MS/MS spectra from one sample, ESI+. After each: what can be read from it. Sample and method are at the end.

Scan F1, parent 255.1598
- 111.0829 0.049
- 137.0969 0.068 C9H13O+
- 149.1335 0.079 C11H17+
- 151.1479 0.054
- 167.1470 0.066
- 193.1599 0.079 C13H21O+ loss of CH2O3
- 195.1389 1.000 C12H19O2+ loss of C2H4O2
- 196.1418 0.155
- 237.1496 0.071 C14H21O3+ loss of H2O
- 255.1592 0.457 precursor
Result: Likely formula C14H22O4 ([M+H]+, ion C14H23O4+). A better scan would help confirm this. Estimated probability 0.85. RT = 388 s

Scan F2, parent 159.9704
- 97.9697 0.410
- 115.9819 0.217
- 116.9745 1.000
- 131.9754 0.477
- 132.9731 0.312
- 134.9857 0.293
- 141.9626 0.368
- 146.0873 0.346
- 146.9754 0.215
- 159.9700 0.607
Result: Likely inorganic or metal-containing ion. Estimated probability 0.65. RT = 373 s

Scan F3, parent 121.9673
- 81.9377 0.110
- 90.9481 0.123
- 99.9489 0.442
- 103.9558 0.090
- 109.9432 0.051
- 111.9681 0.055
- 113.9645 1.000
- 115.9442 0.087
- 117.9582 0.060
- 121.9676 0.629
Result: Likely inorganic or metal-containing ion. Estimated probability 0.80. RT = 380 s

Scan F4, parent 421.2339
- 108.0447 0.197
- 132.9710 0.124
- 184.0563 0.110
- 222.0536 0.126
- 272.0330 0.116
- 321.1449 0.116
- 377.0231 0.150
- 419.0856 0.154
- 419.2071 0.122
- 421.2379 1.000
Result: Best ion formula, uncertain: C18H39NaO7P+. A better scan would help confirm this. RT = 382 s

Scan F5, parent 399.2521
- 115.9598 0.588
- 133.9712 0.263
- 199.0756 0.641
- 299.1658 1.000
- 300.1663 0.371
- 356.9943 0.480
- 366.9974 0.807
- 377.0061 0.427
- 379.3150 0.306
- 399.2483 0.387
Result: Tentatively Tri(butoxyethyl)phosphate, CCCCOCCOP(=O)(OCCOCCCC)OCCOCCCC (C18H39O7P, [M+H]+). Some main peaks are unassigned, so the spectrum may be mixed. RT = 377 s

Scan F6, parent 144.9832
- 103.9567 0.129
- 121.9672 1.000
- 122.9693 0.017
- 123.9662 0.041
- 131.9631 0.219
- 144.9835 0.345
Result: Likely chromium adduct ion: CrC2H7NO3+. A better scan would help confirm this. Estimated probability 0.80. RT = 379 s

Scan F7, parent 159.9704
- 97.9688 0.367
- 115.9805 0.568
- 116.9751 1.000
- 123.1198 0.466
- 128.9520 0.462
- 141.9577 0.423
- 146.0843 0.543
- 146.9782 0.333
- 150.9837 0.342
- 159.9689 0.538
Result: Likely inorganic or metal-containing ion. Estimated probability 0.65. RT = 375 s

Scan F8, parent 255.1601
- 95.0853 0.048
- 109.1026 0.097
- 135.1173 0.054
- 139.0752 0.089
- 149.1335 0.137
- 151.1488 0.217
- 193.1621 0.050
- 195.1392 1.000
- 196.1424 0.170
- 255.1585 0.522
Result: Candidate ion formulas, none certain: C14H23O4+ 0.54. Top candidate: [M+H]+ of C14H22O4. If C14H23O4+: peaks explained: 195.1392 C12H19O2+, 151.1488 C11H19+, 149.1335 C11H17+, 135.1173 C10H15+, 109.1026 C8H13+, 95.0853 C7H11+. RT = 387 s

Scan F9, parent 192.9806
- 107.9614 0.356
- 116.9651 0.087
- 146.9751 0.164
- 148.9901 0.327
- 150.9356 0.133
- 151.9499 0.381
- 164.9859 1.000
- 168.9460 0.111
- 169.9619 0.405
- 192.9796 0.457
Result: Likely inorganic or metal-containing ion. Estimated probability 0.80. RT = 377 s

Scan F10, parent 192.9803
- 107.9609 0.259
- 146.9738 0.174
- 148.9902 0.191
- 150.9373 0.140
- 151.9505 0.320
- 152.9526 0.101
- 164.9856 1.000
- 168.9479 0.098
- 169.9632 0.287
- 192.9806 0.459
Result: Likely inorganic or metal-containing ion. Estimated probability 0.80. RT = 373 s

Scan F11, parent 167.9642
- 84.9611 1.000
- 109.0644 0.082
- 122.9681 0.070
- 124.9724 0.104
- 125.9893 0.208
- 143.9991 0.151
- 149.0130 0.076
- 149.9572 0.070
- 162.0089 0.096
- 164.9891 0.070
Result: Likely inorganic or metal-containing ion. A better scan would help confirm this. Estimated probability 0.78. RT = 385 s

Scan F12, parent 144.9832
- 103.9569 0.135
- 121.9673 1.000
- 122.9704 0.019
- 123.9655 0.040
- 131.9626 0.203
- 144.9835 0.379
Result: Likely chromium adduct ion: CrC2H7NO3+. A better scan would help confirm this. Estimated probability 0.79. RT = 378 s

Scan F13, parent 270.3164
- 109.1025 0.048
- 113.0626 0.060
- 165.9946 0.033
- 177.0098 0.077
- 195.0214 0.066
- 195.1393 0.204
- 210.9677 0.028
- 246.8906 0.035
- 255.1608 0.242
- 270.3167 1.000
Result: Best ion formula, uncertain: C18H40N+. RT = 388 s

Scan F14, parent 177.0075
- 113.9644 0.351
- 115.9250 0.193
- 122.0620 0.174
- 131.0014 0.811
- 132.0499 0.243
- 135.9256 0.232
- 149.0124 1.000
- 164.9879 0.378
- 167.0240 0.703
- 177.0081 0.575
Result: Likely metal adduct ion. A better scan would help confirm this. Estimated probability 0.95. RT = 386 s

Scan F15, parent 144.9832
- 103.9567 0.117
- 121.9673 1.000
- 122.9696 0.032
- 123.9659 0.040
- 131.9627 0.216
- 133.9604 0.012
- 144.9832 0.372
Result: Likely chromium adduct ion: CrC2H7NO3+. A better scan would help confirm this. Estimated probability 0.81. RT = 381 s

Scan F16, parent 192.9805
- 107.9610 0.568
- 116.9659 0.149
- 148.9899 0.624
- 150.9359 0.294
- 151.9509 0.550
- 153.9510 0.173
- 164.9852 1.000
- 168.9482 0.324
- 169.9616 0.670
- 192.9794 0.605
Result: Likely inorganic or metal-containing ion. Estimated probability 0.80. RT = 370 s

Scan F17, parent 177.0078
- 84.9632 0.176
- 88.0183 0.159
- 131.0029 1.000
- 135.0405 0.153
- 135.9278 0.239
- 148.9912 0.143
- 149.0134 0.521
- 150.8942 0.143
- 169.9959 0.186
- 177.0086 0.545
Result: Likely metal adduct ion. A better scan would help confirm this. Estimated probability 0.95. RT = 380 s

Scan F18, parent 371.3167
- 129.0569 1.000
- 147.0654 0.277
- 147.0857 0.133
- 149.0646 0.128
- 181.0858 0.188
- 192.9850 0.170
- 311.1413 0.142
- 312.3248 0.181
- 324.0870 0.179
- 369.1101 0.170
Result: Ion formula C22H43O4+; adduct and structure open. A better scan would help confirm this. Some main peaks are unassigned, so the spectrum may be mixed. RT = 376 s

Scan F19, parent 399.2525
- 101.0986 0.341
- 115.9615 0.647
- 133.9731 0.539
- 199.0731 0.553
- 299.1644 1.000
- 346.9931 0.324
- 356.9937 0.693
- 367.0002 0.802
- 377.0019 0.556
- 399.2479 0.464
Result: Best ion formula, uncertain: C18H40O7P+. A better scan would help confirm this. Some main peaks are unassigned, so the spectrum may be mixed. RT = 376 s

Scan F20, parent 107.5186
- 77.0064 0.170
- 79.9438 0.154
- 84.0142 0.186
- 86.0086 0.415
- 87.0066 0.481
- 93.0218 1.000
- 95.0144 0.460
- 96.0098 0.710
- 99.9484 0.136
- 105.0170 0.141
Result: Not annotated. RT = 378 s

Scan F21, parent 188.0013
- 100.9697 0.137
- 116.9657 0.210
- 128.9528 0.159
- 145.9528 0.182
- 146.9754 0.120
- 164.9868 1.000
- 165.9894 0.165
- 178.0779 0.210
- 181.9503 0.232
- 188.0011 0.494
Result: Unknown. RT = 385 s

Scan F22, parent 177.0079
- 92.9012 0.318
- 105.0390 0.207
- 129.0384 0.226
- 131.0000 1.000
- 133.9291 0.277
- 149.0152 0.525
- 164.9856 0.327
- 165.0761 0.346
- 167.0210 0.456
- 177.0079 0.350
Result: Likely metal adduct ion. A better scan would help confirm this. Estimated probability 0.95. RT = 383 s

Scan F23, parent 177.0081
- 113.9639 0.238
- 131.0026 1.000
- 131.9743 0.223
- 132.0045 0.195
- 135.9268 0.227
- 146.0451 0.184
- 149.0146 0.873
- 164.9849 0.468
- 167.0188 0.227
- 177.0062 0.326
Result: Likely metal adduct ion. A better scan would help confirm this. Estimated probability 0.94. RT = 373 s

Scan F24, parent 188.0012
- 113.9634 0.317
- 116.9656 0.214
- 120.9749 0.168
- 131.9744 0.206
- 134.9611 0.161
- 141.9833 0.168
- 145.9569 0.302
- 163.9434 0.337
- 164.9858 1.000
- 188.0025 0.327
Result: Likely inorganic or metal-containing ion. Estimated probability 0.65. RT = 371 s

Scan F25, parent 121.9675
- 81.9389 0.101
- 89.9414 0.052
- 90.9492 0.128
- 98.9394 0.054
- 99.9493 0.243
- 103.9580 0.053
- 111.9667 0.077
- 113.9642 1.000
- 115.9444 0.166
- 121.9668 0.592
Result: Likely inorganic or metal-containing ion. Estimated probability 0.80. RT = 381 s

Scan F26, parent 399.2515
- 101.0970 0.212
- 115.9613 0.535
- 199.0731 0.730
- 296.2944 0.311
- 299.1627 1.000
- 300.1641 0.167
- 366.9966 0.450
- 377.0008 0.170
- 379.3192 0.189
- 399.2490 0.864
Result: Not annotated. RT = 378 s

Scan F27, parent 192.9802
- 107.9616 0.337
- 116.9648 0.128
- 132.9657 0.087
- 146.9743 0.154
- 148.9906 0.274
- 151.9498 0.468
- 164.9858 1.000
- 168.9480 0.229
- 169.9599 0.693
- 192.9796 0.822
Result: Likely inorganic or metal-containing ion. Estimated probability 0.80. RT = 379 s

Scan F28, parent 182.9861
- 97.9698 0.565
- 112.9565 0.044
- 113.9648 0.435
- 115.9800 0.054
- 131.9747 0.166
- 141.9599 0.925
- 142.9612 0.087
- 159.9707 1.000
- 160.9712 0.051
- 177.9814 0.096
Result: Likely inorganic or metal-containing ion. Estimated probability 0.80. RT = 381 s

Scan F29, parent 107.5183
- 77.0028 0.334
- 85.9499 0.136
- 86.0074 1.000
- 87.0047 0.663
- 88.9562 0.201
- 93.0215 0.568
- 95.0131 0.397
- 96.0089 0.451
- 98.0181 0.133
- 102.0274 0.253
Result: Not annotated. RT = 381 s

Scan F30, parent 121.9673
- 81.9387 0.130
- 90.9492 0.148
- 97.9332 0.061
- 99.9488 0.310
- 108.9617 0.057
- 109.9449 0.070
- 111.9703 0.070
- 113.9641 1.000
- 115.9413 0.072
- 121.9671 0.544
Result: Likely inorganic or metal-containing ion. Estimated probability 0.80. RT = 378 s

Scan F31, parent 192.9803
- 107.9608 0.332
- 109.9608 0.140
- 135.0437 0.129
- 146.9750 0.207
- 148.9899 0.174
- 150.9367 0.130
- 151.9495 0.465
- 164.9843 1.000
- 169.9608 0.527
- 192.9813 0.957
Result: Likely inorganic or metal-containing ion. Estimated probability 0.80. RT = 374 s

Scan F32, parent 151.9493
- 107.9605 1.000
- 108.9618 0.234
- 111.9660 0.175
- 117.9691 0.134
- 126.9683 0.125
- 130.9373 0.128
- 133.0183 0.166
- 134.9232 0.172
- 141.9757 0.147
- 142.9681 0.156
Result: Likely inorganic or metal-containing ion. Estimated probability 0.65. RT = 382 s

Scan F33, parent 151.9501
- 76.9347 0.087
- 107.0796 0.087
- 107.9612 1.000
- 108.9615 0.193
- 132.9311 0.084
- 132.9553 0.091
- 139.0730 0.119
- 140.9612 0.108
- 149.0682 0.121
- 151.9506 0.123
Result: Likely inorganic or metal-containing ion. Estimated probability 0.65. RT = 384 s

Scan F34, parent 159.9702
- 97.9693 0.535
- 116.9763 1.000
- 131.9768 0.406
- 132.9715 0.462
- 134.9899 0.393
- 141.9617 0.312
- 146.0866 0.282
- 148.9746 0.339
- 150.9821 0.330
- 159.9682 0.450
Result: Likely inorganic or metal-containing ion. Estimated probability 0.65. RT = 372 s

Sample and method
Instrument: maXis 4G
Run type: blank
Study: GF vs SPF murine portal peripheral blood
